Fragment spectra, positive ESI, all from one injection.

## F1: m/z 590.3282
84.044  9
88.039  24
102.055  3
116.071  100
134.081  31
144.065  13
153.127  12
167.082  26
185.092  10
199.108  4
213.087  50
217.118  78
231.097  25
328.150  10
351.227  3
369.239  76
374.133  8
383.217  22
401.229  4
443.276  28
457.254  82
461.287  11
Fragments with one fitting formula: 167.082 C8H11N2O2+, 153.127 C10H17O+, 144.065 C6H10NO3+, 134.081 C5H12NO3+, 116.071 C5H10NO2+, 88.039 C3H6NO2+, 84.044 C4H6NO+. No confident formula. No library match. Eluted at 8.3 min.

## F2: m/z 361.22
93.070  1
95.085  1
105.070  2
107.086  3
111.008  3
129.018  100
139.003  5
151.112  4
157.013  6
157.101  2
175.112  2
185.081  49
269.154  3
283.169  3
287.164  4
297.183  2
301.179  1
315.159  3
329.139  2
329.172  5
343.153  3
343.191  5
Fragments with one fitting formula: 157.013 C6H5O5+. No confident formula. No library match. Eluted at 8.4 min.

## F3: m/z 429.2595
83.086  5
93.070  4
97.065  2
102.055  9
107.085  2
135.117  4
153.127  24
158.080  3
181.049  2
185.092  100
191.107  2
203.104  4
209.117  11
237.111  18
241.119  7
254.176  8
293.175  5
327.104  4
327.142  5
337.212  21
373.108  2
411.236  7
Fragments with one fitting formula: 153.127 C10H17O+, 102.055 C4H8NO2+, 83.086 C6H11+. No confident formula. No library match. Eluted at 8.2 min.

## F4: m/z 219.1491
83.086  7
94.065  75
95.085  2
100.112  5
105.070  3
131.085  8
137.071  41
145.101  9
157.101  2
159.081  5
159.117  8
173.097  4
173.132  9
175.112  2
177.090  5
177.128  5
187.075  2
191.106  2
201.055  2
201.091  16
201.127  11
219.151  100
Fragments with one fitting formula: 173.132 C13H17+, 159.117 C12H15+, 145.101 C11H13+, 137.071 C7H9N2O+, 131.085 C10H11+, 100.112 C6H14N+, 94.065 C6H8N+, 83.086 C6H11+. No confident formula. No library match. Eluted at 8.4 min.

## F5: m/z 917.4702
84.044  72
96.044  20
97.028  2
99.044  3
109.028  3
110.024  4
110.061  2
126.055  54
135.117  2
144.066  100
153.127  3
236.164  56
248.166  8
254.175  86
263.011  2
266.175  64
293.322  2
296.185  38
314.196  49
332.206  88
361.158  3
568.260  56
Fragments with one fitting formula: 144.066 C6H10NO3+, 84.044 C4H6NO+. Possible markers: 84.044 (glutamate or glutamine fragment). No confident formula. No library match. Eluted at 8.3 min.

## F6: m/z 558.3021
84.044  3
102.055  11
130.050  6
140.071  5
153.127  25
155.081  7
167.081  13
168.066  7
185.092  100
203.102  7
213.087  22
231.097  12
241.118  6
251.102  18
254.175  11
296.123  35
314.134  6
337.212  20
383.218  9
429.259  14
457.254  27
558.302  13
Fragments with one fitting formula: 168.066 C8H10NO3+, 153.127 C10H17O+, 140.071 C7H10NO2+, 130.050 C5H8NO3+, 102.055 C4H8NO2+. No confident formula. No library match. Eluted at 8.3 min.

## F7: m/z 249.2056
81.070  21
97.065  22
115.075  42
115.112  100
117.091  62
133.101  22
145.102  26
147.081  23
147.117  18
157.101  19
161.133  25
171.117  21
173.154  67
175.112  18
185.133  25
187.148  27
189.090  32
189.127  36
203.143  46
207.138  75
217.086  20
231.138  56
Fragments with one fitting formula: 117.091 C6H13O2+, 115.112 C7H15O+. No confident formula. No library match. Eluted at 8.3 min.

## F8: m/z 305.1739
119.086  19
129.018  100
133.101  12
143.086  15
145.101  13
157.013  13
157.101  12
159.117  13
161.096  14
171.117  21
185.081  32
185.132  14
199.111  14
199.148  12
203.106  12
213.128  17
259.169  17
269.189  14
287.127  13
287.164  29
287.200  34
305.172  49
Fragments with one fitting formula: 171.117 C13H15+, 159.117 C12H15+, 157.101 C12H13+, 145.101 C11H13+, 143.086 C11H11+, 133.101 C10H13+, 119.086 C9H11+. No confident formula. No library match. Eluted at 8.4 min.

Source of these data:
Source given for the study: environmental samples
Acquired on: Q Exactive
Study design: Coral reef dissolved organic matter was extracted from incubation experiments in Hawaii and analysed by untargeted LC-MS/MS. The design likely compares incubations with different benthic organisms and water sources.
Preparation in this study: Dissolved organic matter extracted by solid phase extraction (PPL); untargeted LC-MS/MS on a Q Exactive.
Setting: coral reef incubation experiment
Extract: solid phase extraction PPL
Material: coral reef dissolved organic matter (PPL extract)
Data set: Coral reef DOM - REACTOME Hawaii 2017
